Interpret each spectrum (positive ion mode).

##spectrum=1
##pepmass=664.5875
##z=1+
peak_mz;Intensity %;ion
630.5517;15;
629.5496;78;
367.3206;36;C23H43O3+
365.3046;90;
339.2889;100;
337.2734;35;
135.1169;16;C10H15+
123.1170;17;C9H15+
121.1013;23;C9H13+
109.1015;33;C8H13+
107.0859;17;C8H11+
97.1016;28;C7H13+
95.0860;70;C7H11+
93.0703;19;C7H9+
83.0861;43;C6H11+
81.0705;70;C6H9+
69.0706;46;C5H9+
67.0549;47;C5H7+
END
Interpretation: Composition C41H78NO5+; not identified further. Likely class: Glycerolipids. Estimated probability 1.00. Observed at 16.0 min.

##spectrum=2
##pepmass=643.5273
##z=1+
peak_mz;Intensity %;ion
643.5259;100;C39H72NaO5+ precursor
400.2970;18;C24H41NaO3+•
362.2442;15;
346.2538;13;
344.2344;22;C20H33NaO3+•
314.2242;17;C21H30O2+•
227.2363;10;
138.0312;12;C7H6O3+•
120.0211;34;C7H4O2+•
111.1169;10;C8H15+
97.1016;28;C7H13+
95.0858;9;C7H11+
85.1018;9;C6H13+
83.0861;29;C6H11+
81.0704;8;C6H9+
71.0862;16;C5H11+
69.0706;28;C5H9+
57.0707;14;C4H9+
END
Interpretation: Tentative composition C39H72NaO5+. Observed at 16.0 min.

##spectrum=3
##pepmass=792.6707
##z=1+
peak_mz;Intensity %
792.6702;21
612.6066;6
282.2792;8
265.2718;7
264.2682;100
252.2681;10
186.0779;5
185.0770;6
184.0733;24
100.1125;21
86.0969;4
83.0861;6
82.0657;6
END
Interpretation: Composition C48H90NO7+; not identified further. Observed at 16.1 min.

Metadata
Species: Homo sapiens
Instrument: Q-Exactive MS
Study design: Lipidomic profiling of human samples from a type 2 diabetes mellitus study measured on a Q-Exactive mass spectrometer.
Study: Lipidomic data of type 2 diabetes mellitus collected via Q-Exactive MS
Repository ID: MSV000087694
